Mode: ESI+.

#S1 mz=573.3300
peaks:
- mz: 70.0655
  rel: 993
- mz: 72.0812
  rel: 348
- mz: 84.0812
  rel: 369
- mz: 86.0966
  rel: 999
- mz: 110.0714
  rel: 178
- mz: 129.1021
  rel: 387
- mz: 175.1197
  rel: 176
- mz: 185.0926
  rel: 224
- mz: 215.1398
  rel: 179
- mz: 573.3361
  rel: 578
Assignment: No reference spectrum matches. No formula scored well. Low-mass fragments fit 129.1021 C6H13N2O+, 110.0714 C5H8N3+, 86.0966 C5H12N+, 84.0812 C5H10N+, 72.0812 C4H10N+, 70.0655 C4H8N+. Possible markers: 110.0714 (histidine immonium), 86.0966 (leucine or isoleucine immonium), 84.0812 (lysine or pipecolate immonium). Retention time: 126 s.

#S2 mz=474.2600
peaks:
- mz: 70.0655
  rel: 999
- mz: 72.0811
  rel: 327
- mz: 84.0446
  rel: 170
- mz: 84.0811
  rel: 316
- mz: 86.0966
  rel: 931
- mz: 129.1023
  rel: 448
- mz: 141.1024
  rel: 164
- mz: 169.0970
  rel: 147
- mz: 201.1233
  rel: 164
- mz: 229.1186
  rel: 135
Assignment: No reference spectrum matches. Candidate ion formulas, none certain: C25H36N3O6+ 0.46. Low-mass fragments fit 141.1024 C7H13N2O+, 129.1023 C6H13N2O+, 86.0966 C5H12N+, 84.0811 C5H10N+, 84.0446 C4H6NO+, 72.0811 C4H10N+, 70.0655 C4H8N+. Possible markers: 86.0966 (leucine or isoleucine immonium), 84.0811 (lysine or pipecolate immonium), 84.0446 (glutamate or glutamine fragment). Retention time: 126 s.

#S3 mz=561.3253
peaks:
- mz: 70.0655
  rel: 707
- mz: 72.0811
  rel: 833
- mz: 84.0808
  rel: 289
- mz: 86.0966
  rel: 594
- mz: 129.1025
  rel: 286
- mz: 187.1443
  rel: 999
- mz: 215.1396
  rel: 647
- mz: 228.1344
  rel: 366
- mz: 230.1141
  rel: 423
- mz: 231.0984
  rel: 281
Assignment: C24H45N6O9+; most likely C24H44N6O9 as [M+H]+. No structure assigned. Estimated probability 0.72. Retention time: 128 s.
Fragment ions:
- m/z 230.1141 C9H16N3O4+
- m/z 228.1344 C10H18N3O3+
- m/z 215.1396 C10H19N2O3+
- m/z 187.1443 C9H19N2O2+
- m/z 129.1025 C6H13N2O+
- m/z 86.0966 C5H12N+
- m/z 84.0808 C5H10N+
- m/z 72.0811 C4H10N+
- m/z 70.0655 C4H8N+

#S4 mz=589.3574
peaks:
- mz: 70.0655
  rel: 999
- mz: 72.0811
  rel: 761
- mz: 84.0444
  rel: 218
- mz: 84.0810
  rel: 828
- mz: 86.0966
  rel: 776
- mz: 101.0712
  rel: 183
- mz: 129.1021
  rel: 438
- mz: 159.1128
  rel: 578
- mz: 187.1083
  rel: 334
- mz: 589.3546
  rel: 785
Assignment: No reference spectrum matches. No formula scored well. Low-mass fragments fit 159.1128 C7H15N2O2+, 101.0712 C4H9N2O+, 86.0966 C5H12N+, 84.0810 C5H10N+, 84.0444 C4H6NO+, 72.0811 C4H10N+, 70.0655 C4H8N+. Possible markers: 86.0966 (leucine or isoleucine immonium), 84.0810 (lysine or pipecolate immonium), 84.0444 (glutamate or glutamine fragment). Retention time: 130 s.

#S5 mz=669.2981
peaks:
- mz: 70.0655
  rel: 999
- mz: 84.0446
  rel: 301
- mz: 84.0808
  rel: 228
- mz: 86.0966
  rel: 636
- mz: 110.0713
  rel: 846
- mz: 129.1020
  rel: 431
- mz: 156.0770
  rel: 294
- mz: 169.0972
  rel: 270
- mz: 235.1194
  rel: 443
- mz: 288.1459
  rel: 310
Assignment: Ion formula probably C31H41N8O9+. Estimated probability 0.64. Retention time: 132 s.
Fragment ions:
- m/z 288.1459 C14H18N5O2+
- m/z 235.1194 C11H15N4O2+
- m/z 169.0972 C8H13N2O2+
- m/z 156.0770 C6H10N3O2+
- m/z 129.1020 C6H13N2O+
- m/z 110.0713 C5H8N3+
- m/z 86.0966 C5H12N+
- m/z 84.0808 C5H10N+
- m/z 84.0446 C4H6NO+
- m/z 70.0655 C4H8N+

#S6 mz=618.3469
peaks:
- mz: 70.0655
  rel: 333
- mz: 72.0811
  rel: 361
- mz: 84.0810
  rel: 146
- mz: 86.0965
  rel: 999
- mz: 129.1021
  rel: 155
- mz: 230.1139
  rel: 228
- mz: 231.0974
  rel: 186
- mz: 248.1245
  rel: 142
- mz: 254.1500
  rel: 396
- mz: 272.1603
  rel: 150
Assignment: Ion formula probably C26H48N7O10+. Estimated probability 0.75. Retention time: 133 s.
Fragment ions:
- m/z 272.1603 C12H22N3O4+
- m/z 254.1500 C12H20N3O3+
- m/z 248.1245 C9H18N3O5+
- m/z 231.0974 C9H15N2O5+
- m/z 230.1139 C9H16N3O4+
- m/z 129.1021 C6H13N2O+
- m/z 86.0965 C5H12N+
- m/z 84.0810 C5H10N+
- m/z 72.0811 C4H10N+
- m/z 70.0655 C4H8N+
Chance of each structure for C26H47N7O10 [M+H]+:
- CC(C)CC(NC(=O)C(NC(=O)CN)C(C)O)C(=O)NC(C(=O)NC(CCC(N)=O)C(=O)NC(C(=O)O)C(C)O)C(C)C (in silico) 0.12
- not listed 0.88

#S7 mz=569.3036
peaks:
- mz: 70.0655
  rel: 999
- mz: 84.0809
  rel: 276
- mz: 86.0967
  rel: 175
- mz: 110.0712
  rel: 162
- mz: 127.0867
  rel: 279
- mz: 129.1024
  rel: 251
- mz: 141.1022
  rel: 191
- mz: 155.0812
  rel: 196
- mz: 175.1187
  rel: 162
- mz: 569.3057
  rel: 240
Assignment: Ion formula C24H41N8O8+; adduct and structure open. Class: Polypeptides. A better scan would help confirm this. Estimated probability 0.92. Retention time: 135 s.
Fragment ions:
- m/z 569.3057 C24H41N8O8+ precursor
- m/z 175.1187 C6H15N4O2+
- m/z 155.0812 C7H11N2O2+
- m/z 141.1022 C7H13N2O+
- m/z 129.1024 C6H13N2O+
- m/z 127.0867 C6H11N2O+
- m/z 110.0712 C5H8N3+
- m/z 86.0967 C5H12N+
- m/z 84.0809 C5H10N+
- m/z 70.0655 C4H8N+

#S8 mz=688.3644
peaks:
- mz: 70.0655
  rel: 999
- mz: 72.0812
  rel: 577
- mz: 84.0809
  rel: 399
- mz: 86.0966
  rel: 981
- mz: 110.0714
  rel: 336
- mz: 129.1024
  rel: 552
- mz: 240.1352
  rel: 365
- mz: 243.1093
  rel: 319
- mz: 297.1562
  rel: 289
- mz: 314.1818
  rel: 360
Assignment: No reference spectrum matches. No formula scored well. Low-mass fragments fit 129.1024 C6H13N2O+, 110.0714 C5H8N3+, 86.0966 C5H12N+, 84.0809 C5H10N+, 72.0812 C4H10N+, 70.0655 C4H8N+. Possible markers: 110.0714 (histidine immonium), 86.0966 (leucine or isoleucine immonium), 84.0809 (lysine or pipecolate immonium). Retention time: 138 s.

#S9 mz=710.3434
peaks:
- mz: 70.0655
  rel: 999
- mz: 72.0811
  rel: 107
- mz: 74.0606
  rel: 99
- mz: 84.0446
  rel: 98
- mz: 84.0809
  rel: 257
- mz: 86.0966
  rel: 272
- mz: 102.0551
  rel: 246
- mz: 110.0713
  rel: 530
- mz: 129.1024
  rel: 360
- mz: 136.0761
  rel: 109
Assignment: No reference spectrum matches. No formula scored well. Low-mass fragments fit 136.0761 C8H10NO+, 129.1024 C6H13N2O+, 110.0713 C5H8N3+, 102.0551 C4H8NO2+, 86.0966 C5H12N+, 84.0809 C5H10N+, 84.0446 C4H6NO+, 74.0606 C3H8NO+, 72.0811 C4H10N+, 70.0655 C4H8N+. Possible markers: 110.0713 (histidine immonium), 86.0966 (leucine or isoleucine immonium), 84.0809 (lysine or pipecolate immonium). Retention time: 139 s.

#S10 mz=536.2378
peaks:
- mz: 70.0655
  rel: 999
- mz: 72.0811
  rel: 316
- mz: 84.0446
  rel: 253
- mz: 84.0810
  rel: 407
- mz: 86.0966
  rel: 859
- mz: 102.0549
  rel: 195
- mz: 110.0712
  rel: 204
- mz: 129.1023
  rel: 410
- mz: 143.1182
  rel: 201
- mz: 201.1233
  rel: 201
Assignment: Ion formula probably C21H38N5O9S+. Estimated probability 0.82. Retention time: 140 s.
Fragment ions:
- m/z 201.1233 C9H17N2O3+
- m/z 143.1182 C7H15N2O+
- m/z 129.1023 C6H13N2O+
- m/z 110.0712 C5H8N3+
- m/z 102.0549 C4H8NO2+
- m/z 86.0966 C5H12N+
- m/z 84.0810 C5H10N+
- m/z 84.0446 C4H6NO+
- m/z 72.0811 C4H10N+
- m/z 70.0655 C4H8N+

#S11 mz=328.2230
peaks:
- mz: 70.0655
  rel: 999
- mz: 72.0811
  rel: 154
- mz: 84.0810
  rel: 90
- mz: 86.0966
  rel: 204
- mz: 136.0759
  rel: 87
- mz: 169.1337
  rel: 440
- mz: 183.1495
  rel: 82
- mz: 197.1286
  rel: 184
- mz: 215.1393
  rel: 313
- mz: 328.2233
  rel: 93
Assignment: [M+H]+ of C16H29N3O4; a weak lead is CCC(C)C(NC(=O)C1CCCN1C(=O)C(N)C(C)C)C(=O)O or something close to it. Estimated probability 0.52. Retention time: 140 s.
Fragment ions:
- m/z 328.2233 C16H30N3O4+ precursor
- m/z 215.1393 C10H19N2O3+
- m/z 197.1286 C10H17N2O2+
- m/z 183.1495 C10H19N2O+
- m/z 169.1337 C9H17N2O+
- m/z 136.0759 C8H10NO+
- m/z 86.0966 C5H12N+
- m/z 84.0810 C5H10N+
- m/z 72.0811 C4H10N+
- m/z 70.0655 C4H8N+
Chance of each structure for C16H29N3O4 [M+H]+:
- Ile-Pro-Val, CCC(C)C(N)C(=O)N1CCCC1C(=O)NC(C(=O)O)C(C)C 0.28
- Leu-Pro-Val, CC(C)CC(N)C(=O)N1CCCC1C(=O)NC(C(=O)O)C(C)C 0.10
- CCC(C)C(NC(=O)C1CCCN1C(=O)C(N)C(C)C)C(=O)O 0.03
- not listed 0.59

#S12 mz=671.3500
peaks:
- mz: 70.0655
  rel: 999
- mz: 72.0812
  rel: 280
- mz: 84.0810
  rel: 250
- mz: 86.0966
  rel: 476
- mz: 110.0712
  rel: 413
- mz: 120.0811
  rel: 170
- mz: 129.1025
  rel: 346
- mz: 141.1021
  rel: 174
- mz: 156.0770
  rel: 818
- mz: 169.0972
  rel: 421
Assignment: C32H47N8O8+; most likely C32H46N8O8 as [M+H]+. No structure assigned. Estimated probability 0.89. Retention time: 146 s.
Fragment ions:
- m/z 169.0972 C8H13N2O2+
- m/z 156.0770 C6H10N3O2+
- m/z 141.1021 C7H13N2O+
- m/z 129.1025 C6H13N2O+
- m/z 120.0811 C8H10N+
- m/z 110.0712 C5H8N3+
- m/z 86.0966 C5H12N+
- m/z 84.0810 C5H10N+
- m/z 72.0812 C4H10N+
- m/z 70.0655 C4H8N+
Chance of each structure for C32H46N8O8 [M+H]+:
- CC(NC(=O)C1CCCN1C(=O)C(Cc1ccccc1)NC(=O)C(N)C(C)O)C(=O)NC(C(=O)NC(Cc1cnc[nH]1)C(=O)O)C(C)C (in silico) 0.11
- CC(NC(=O)C1CCCN1C(=O)C(NC(=O)C(N)Cc1ccccc1)C(C)O)C(=O)NC(C(=O)NC(Cc1cnc[nH]1)C(=O)O)C(C)C (in silico) 0.04
- not listed 0.85

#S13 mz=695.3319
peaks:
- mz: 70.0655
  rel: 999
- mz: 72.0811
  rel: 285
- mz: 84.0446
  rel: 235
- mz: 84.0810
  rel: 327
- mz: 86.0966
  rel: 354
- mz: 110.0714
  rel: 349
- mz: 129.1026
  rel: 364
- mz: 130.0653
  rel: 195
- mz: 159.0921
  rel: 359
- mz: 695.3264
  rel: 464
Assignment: Ion formula probably C28H48N8NaO11+. This ion alone may not settle the call. Estimated probability 0.54. Retention time: 149 s.
Fragment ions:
- m/z 695.3264 C28H48N8NaO11+ precursor
- m/z 159.0921 C10H11N2+
- m/z 130.0653 C9H8N+
- m/z 129.1026 C6H13N2O+
- m/z 110.0714 C5H8N3+
- m/z 86.0966 C5H12N+
- m/z 84.0810 C5H10N+
- m/z 84.0446 C4H6NO+
- m/z 72.0811 C4H10N+
- m/z 70.0655 C4H8N+

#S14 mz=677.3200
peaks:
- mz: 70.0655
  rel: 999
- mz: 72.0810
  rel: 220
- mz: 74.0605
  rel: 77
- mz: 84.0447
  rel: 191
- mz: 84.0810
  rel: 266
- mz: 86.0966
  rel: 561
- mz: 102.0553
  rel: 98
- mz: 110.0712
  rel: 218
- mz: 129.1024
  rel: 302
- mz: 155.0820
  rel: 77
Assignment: Ion formula probably C28H46N8NaO10+. This ion alone may not settle the call. Estimated probability 0.51. Retention time: 151 s.
Fragment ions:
- m/z 155.0820 C7H11N2O2+
- m/z 129.1024 C6H13N2O+
- m/z 110.0712 C5H8N3+
- m/z 102.0553 C4H8NO2+
- m/z 86.0966 C5H12N+
- m/z 84.0810 C5H10N+
- m/z 84.0447 C4H6NO+
- m/z 74.0605 C3H8NO+
- m/z 72.0810 C4H10N+
- m/z 70.0655 C4H8N+

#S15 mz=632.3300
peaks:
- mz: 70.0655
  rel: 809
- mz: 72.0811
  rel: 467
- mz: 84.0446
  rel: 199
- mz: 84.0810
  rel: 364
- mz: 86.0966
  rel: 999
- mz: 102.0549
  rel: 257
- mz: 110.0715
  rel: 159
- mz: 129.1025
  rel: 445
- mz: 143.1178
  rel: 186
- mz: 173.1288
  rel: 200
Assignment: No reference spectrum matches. No formula scored well. Low-mass fragments fit 173.1288 C8H17N2O2+, 143.1178 C7H15N2O+, 129.1025 C6H13N2O+, 110.0715 C5H8N3+, 102.0549 C4H8NO2+, 86.0966 C5H12N+, 84.0810 C5H10N+, 84.0446 C4H6NO+, 72.0811 C4H10N+, 70.0655 C4H8N+. Possible markers: 110.0715 (histidine immonium), 86.0966 (leucine or isoleucine immonium), 84.0810 (lysine or pipecolate immonium). Retention time: 151 s.

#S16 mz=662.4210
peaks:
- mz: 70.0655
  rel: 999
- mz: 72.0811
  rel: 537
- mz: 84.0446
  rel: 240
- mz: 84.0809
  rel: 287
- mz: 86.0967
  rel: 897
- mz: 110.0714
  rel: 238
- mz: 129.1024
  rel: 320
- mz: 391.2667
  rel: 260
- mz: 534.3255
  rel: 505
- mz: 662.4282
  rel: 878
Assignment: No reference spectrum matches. No formula scored well. Low-mass fragments fit 129.1024 C6H13N2O+, 110.0714 C5H8N3+, 86.0967 C5H12N+, 84.0809 C5H10N+, 84.0446 C4H6NO+, 72.0811 C4H10N+, 70.0655 C4H8N+. Possible markers: 110.0714 (histidine immonium), 86.0967 (leucine or isoleucine immonium), 84.0809 (lysine or pipecolate immonium). Retention time: 152 s.

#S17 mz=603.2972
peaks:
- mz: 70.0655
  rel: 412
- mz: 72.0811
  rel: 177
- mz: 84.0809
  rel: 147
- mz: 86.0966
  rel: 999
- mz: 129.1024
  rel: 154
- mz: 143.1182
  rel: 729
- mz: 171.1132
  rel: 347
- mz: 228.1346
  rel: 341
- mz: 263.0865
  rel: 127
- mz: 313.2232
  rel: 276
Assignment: Ion formula probably C25H43N6O11+. Estimated probability 0.71. Retention time: 153 s.
Fragment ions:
- m/z 313.2232 C15H29N4O3+
- m/z 263.0865 C21H11+
- m/z 228.1346 C10H18N3O3+
- m/z 171.1132 C8H15N2O2+
- m/z 143.1182 C7H15N2O+
- m/z 129.1024 C6H13N2O+
- m/z 86.0966 C5H12N+
- m/z 84.0809 C5H10N+
- m/z 72.0811 C4H10N+
- m/z 70.0655 C4H8N+

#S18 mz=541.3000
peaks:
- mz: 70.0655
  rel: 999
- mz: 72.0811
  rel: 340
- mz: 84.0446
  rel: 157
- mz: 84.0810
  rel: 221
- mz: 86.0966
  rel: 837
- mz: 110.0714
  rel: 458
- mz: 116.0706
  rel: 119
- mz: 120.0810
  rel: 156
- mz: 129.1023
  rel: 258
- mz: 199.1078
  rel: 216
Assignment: Ion formula probably C24H41N6O8+. A better scan would help confirm this. Estimated probability 0.73. Retention time: 154 s.
Fragment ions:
- m/z 199.1078 C9H15N2O3+
- m/z 129.1023 C6H13N2O+
- m/z 120.0810 C8H10N+
- m/z 116.0706 C5H10NO2+
- m/z 110.0714 C5H8N3+
- m/z 86.0966 C5H12N+
- m/z 84.0810 C5H10N+
- m/z 84.0446 C4H6NO+
- m/z 72.0811 C4H10N+
- m/z 70.0655 C4H8N+

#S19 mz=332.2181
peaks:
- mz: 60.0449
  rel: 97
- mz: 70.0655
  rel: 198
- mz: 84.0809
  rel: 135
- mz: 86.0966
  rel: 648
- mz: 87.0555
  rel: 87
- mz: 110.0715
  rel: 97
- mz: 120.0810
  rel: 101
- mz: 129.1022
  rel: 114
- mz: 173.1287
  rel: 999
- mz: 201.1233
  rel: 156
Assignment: [M+H]+ of C15H29N3O5; a weak lead is Ser-Ile-Leu, CCC(C)C(NC(=O)C(N)CO)C(=O)NC(CC(C)C)C(=O)O or something close to it. Class: Carboxylic acids and derivatives. Estimated probability 0.51. Retention time: 155 s.
Fragment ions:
- m/z 201.1233 C9H17N2O3+
- m/z 173.1287 C8H17N2O2+
- m/z 129.1022 C6H13N2O+
- m/z 120.0810 C8H10N+
- m/z 110.0715 C5H8N3+
- m/z 87.0555 C3H7N2O+
- m/z 86.0966 C5H12N+
- m/z 84.0809 C5H10N+
- m/z 70.0655 C4H8N+
- m/z 60.0449 C2H6NO+
Chance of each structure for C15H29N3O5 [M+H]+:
- Ser-Ile-Ile, CCC(C)C(NC(=O)C(NC(=O)C(N)CO)C(C)CC)C(=O)O 0.16
- Ser-Ile-Leu, CCC(C)C(NC(=O)C(N)CO)C(=O)NC(CC(C)C)C(=O)O 0.10
- Ser-Leu-Leu, CC(C)CC(NC(=O)C(CC(C)C)NC(=O)C(N)CO)C(=O)O 0.04
- Ser-Leu-Ile, CCC(C)C(NC(=O)C(CC(C)C)NC(=O)C(N)CO)C(=O)O 0.04
- not listed 0.66

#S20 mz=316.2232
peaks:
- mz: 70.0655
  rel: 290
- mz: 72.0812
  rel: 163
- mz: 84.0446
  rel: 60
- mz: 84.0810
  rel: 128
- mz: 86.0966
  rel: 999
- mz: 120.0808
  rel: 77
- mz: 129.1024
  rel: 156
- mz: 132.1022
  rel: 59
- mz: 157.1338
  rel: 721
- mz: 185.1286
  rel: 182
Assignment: [M+H]+ of C15H29N3O4; a weak lead is Ala-Leu-Ile, CCC(C)C(NC(=O)C(CC(C)C)NC(=O)C(C)N)C(=O)O or something close to it. Estimated probability 0.51. Retention time: 155 s.
Fragment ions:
- m/z 185.1286 C9H17N2O2+
- m/z 157.1338 C8H17N2O+
- m/z 132.1022 C6H14NO2+
- m/z 129.1024 C6H13N2O+
- m/z 120.0808 C8H10N+
- m/z 86.0966 C5H12N+
- m/z 84.0810 C5H10N+
- m/z 84.0446 C4H6NO+
- m/z 72.0812 C4H10N+
- m/z 70.0655 C4H8N+

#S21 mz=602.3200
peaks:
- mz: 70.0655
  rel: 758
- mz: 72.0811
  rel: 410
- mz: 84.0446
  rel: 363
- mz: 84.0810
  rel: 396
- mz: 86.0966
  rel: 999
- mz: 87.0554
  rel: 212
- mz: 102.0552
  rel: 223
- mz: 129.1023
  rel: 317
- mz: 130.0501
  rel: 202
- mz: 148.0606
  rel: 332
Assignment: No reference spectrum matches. No formula scored well. Low-mass fragments fit 148.0606 C5H10NO4+, 130.0501 C5H8NO3+, 129.1023 C6H13N2O+, 102.0552 C4H8NO2+, 87.0554 C3H7N2O+, 86.0966 C5H12N+, 84.0810 C5H10N+, 84.0446 C4H6NO+, 72.0811 C4H10N+, 70.0655 C4H8N+. Possible markers: 86.0966 (leucine or isoleucine immonium), 84.0810 (lysine or pipecolate immonium), 84.0446 (glutamate or glutamine fragment). Retention time: 156 s.

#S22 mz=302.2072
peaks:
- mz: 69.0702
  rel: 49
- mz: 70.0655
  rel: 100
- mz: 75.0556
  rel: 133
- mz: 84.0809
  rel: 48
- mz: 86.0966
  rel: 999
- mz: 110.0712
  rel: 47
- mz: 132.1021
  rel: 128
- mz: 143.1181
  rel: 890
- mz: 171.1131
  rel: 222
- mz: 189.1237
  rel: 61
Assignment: [M+H]+ of C14H27N3O4; a weak lead is Gly-Leu-Ile, CCC(C)C(NC(=O)C(CC(C)C)NC(=O)CN)C(=O)O or something close to it. Estimated probability 0.50. Retention time: 157 s.
Fragment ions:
- m/z 189.1237 C8H17N2O3+
- m/z 171.1131 C8H15N2O2+
- m/z 143.1181 C7H15N2O+
- m/z 132.1021 C6H14NO2+
- m/z 110.0712 C5H8N3+
- m/z 86.0966 C5H12N+
- m/z 84.0809 C5H10N+
- m/z 75.0556 C2H7N2O+
- m/z 70.0655 C4H8N+
- m/z 69.0702 C5H9+
Chance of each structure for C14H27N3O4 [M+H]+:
- Gly-Ile-Ile, CCC(C)C(NC(=O)C(NC(=O)CN)C(C)CC)C(=O)O 0.17
- Gly-Leu-Ile, CCC(C)C(NC(=O)C(CC(C)C)NC(=O)CN)C(=O)O 0.05
- Gly-Ile-Leu, CCC(C)C(NC(=O)CN)C(=O)NC(CC(C)C)C(=O)O 0.04
- not listed 0.74

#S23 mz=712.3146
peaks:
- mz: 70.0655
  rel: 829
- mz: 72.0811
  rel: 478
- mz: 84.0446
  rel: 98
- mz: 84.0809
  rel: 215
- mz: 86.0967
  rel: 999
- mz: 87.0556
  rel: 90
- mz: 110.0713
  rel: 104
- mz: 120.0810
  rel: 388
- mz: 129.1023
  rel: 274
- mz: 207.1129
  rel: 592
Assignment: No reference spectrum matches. No formula scored well. Low-mass fragments fit 129.1023 C6H13N2O+, 120.0810 C8H10N+, 110.0713 C5H8N3+, 87.0556 C3H7N2O+, 86.0967 C5H12N+, 84.0809 C5H10N+, 84.0446 C4H6NO+, 72.0811 C4H10N+, 70.0655 C4H8N+. Possible markers: 120.0810 (phenylalanine immonium), 86.0967 (leucine or isoleucine immonium), 84.0809 (lysine or pipecolate immonium). Retention time: 158 s.

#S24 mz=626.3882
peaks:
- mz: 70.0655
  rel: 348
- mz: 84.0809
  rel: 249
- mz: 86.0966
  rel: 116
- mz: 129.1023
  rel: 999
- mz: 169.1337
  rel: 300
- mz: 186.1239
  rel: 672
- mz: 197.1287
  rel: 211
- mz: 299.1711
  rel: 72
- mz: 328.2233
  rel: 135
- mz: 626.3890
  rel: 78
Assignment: C29H52N7O8+; most likely C29H51N7O8 as [M+H]+. No structure assigned. Estimated probability 0.74. Retention time: 160 s.
Fragment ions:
- m/z 626.3890 C29H52N7O8+ precursor
- m/z 328.2233 C16H30N3O4+
- m/z 197.1287 C10H17N2O2+
- m/z 186.1239 C8H16N3O2+
- m/z 169.1337 C9H17N2O+
- m/z 129.1023 C6H13N2O+
- m/z 86.0966 C5H12N+
- m/z 84.0809 C5H10N+
- m/z 70.0655 C4H8N+

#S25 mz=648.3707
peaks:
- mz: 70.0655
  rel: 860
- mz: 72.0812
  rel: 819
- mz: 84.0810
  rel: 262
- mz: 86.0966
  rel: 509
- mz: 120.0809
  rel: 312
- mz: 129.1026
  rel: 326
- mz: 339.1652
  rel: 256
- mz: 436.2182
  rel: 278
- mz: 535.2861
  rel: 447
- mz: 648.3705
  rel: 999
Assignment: Ion formula probably C29H51N7NaO8+. This ion alone may not settle the call. Estimated probability 0.71. Retention time: 160 s.
Fragment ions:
- m/z 648.3705 C29H51N7NaO8+ precursor
- m/z 339.1652 C13H24N4NaO5+
- m/z 129.1026 C6H13N2O+
- m/z 120.0809 C8H10N+
- m/z 86.0966 C5H12N+
- m/z 84.0810 C5H10N+
- m/z 72.0812 C4H10N+
- m/z 70.0655 C4H8N+

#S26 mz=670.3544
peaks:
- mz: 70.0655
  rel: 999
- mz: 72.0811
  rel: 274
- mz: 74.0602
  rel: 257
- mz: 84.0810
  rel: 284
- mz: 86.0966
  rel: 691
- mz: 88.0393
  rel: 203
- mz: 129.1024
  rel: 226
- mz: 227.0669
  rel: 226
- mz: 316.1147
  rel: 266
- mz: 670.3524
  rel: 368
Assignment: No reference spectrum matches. No formula scored well. Low-mass fragments fit 129.1024 C6H13N2O+, 88.0393 C3H6NO2+, 86.0966 C5H12N+, 84.0810 C5H10N+, 74.0602 C3H8NO+, 72.0811 C4H10N+, 70.0655 C4H8N+. Possible markers: 86.0966 (leucine or isoleucine immonium), 84.0810 (lysine or pipecolate immonium), 70.0655 (proline immonium). Retention time: 161 s.

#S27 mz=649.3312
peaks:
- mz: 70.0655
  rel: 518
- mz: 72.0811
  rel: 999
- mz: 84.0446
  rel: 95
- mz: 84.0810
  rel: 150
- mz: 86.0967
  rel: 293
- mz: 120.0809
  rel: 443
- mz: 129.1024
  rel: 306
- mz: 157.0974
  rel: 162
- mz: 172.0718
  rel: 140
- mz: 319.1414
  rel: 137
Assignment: C29H45N8O9+; most likely C29H44N8O9 as [M+H]+. No structure assigned. Estimated probability 0.84. Retention time: 162 s.
Fragment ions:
- m/z 172.0718 C6H10N3O3+
- m/z 157.0974 C7H13N2O2+
- m/z 129.1024 C6H13N2O+
- m/z 120.0809 C8H10N+
- m/z 86.0967 C5H12N+
- m/z 84.0810 C5H10N+
- m/z 84.0446 C4H6NO+
- m/z 72.0811 C4H10N+
- m/z 70.0655 C4H8N+

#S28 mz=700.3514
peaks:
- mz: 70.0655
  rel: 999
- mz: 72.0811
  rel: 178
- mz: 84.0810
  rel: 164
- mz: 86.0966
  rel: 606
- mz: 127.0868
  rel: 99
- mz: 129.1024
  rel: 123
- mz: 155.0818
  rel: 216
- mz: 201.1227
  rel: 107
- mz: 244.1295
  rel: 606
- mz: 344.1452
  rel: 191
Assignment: Ion formula probably C30H50N7O12+. Estimated probability 0.90. Retention time: 162 s.
Fragment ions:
- m/z 244.1295 C10H18N3O4+
- m/z 201.1227 C9H17N2O3+
- m/z 155.0818 C7H11N2O2+
- m/z 129.1024 C6H13N2O+
- m/z 127.0868 C6H11N2O+
- m/z 86.0966 C5H12N+
- m/z 84.0810 C5H10N+
- m/z 72.0811 C4H10N+
- m/z 70.0655 C4H8N+

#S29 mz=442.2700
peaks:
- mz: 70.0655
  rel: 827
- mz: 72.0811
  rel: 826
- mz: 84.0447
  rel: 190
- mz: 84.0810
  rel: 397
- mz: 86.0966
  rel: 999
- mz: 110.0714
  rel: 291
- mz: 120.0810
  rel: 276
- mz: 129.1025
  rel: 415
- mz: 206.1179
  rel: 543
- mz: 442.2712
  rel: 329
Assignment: C25H36N3O4+; most likely C25H35N3O4 as [M+H]+. No structure assigned. Class: Phenols. Estimated probability 0.81. Retention time: 162 s.
Fragment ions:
- m/z 442.2712 C25H36N3O4+ precursor
- m/z 206.1179 C12H16NO2+
- m/z 129.1025 C6H13N2O+
- m/z 120.0810 C8H10N+
- m/z 110.0714 C5H8N3+
- m/z 86.0966 C5H12N+
- m/z 84.0810 C5H10N+
- m/z 84.0447 C4H6NO+
- m/z 72.0811 C4H10N+
- m/z 70.0655 C4H8N+
Chance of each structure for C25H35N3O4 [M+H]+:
- NCCCCN(CCCNC(=O)CCc1ccc(O)cc1)C(=O)CCc1ccc(O)cc1 (in silico) 0.09
- O=C(CCc1ccc(O)cc1)NCCCCNCCCNC(=O)CCc1ccc(O)cc1 (in silico) 0.05
- not listed 0.86

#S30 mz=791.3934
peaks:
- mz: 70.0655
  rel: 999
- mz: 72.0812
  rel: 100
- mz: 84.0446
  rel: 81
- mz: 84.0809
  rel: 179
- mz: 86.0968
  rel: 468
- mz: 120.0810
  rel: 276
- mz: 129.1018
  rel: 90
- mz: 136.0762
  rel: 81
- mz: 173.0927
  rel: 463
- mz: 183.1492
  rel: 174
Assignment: C36H55N8O12+; most likely C36H54N8O12 as [M+H]+. No structure assigned. Class: Polypeptides. A better scan would help confirm this. Estimated probability 0.76. Retention time: 162 s.
Fragment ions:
- m/z 183.1492 C10H19N2O+
- m/z 173.0927 C7H13N2O3+
- m/z 136.0762 C8H10NO+
- m/z 129.1018 C6H13N2O+
- m/z 120.0810 C8H10N+
- m/z 86.0968 C5H12N+
- m/z 84.0809 C5H10N+
- m/z 84.0446 C4H6NO+
- m/z 72.0812 C4H10N+
- m/z 70.0655 C4H8N+

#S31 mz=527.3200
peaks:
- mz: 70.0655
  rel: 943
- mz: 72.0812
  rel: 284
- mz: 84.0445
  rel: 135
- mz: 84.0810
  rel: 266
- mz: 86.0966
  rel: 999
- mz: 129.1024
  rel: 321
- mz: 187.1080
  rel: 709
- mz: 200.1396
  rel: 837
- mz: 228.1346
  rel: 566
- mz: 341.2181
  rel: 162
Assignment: C24H43N6O7+; most likely C24H42N6O7 as [M+H]+. No structure assigned. Estimated probability 0.79. Retention time: 163 s.
Fragment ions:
- m/z 341.2181 C16H29N4O4+
- m/z 228.1346 C10H18N3O3+
- m/z 200.1396 C9H18N3O2+
- m/z 187.1080 C8H15N2O3+
- m/z 129.1024 C6H13N2O+
- m/z 86.0966 C5H12N+
- m/z 84.0810 C5H10N+
- m/z 84.0445 C4H6NO+
- m/z 72.0812 C4H10N+
- m/z 70.0655 C4H8N+

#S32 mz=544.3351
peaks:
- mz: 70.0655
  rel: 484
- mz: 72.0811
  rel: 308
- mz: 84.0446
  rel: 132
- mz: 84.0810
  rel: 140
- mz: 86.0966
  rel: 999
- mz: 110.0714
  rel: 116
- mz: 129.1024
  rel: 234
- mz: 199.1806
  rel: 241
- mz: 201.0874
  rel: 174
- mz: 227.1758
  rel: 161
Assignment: C25H46N5O8+; most likely C25H45N5O8 as [M+H]+. No structure assigned. Estimated probability 0.89. Retention time: 163 s.
Fragment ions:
- m/z 227.1758 C12H23N2O2+
- m/z 201.0874 C8H13N2O4+
- m/z 199.1806 C11H23N2O+
- m/z 129.1024 C6H13N2O+
- m/z 110.0714 C5H8N3+
- m/z 86.0966 C5H12N+
- m/z 84.0810 C5H10N+
- m/z 84.0446 C4H6NO+
- m/z 72.0811 C4H10N+
- m/z 70.0655 C4H8N+

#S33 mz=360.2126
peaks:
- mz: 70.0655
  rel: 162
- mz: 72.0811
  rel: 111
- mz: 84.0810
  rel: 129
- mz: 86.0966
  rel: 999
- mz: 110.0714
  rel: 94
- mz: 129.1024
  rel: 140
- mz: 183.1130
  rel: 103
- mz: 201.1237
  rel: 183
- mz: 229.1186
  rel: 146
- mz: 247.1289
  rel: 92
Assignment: [M+H]+ of C16H29N3O6; a weak lead is Leu-Asp-Ile, CCC(C)C(NC(=O)C(CC(=O)O)NC(=O)C(N)CC(C)C)C(=O)O or something close to it. Estimated probability 0.51. Retention time: 164 s.
Fragment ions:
- m/z 247.1289 C10H19N2O5+
- m/z 229.1186 C10H17N2O4+
- m/z 201.1237 C9H17N2O3+
- m/z 183.1130 C9H15N2O2+
- m/z 129.1024 C6H13N2O+
- m/z 110.0714 C5H8N3+
- m/z 86.0966 C5H12N+
- m/z 84.0810 C5H10N+
- m/z 72.0811 C4H10N+
- m/z 70.0655 C4H8N+
Chance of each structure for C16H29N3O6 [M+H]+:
- Ile-Asp-Ile, CCC(C)C(N)C(=O)NC(CC(=O)O)C(=O)NC(C(=O)O)C(C)CC 0.13
- Leu-Asp-Ile, CCC(C)C(NC(=O)C(CC(=O)O)NC(=O)C(N)CC(C)C)C(=O)O 0.08
- Ile-Asp-Leu, CCC(C)C(N)C(=O)NC(CC(=O)O)C(=O)NC(CC(C)C)C(=O)O 0.06
- Leu-Asp-Leu, CC(C)CC(N)C(=O)NC(CC(=O)O)C(=O)NC(CC(C)C)C(=O)O 0.06
- not listed 0.67

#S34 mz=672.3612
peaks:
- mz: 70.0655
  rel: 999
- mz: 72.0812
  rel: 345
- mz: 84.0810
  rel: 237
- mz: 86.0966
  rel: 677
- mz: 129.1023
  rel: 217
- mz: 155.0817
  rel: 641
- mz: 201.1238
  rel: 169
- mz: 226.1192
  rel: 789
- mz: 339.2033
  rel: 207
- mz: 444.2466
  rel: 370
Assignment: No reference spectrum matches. No formula scored well. Low-mass fragments fit 155.0817 C7H11N2O2+, 129.1023 C6H13N2O+, 86.0966 C5H12N+, 84.0810 C5H10N+, 72.0812 C4H10N+, 70.0655 C4H8N+. Possible markers: 86.0966 (leucine or isoleucine immonium), 84.0810 (lysine or pipecolate immonium), 70.0655 (proline immonium). Retention time: 164 s.

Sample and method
Organism or sample type: Mus musculus
Mass spectrometer: Q Exactive
This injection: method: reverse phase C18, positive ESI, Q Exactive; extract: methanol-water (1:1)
Project: ABX 3D Mouse Plates 1-16
Tags: 3DMouse
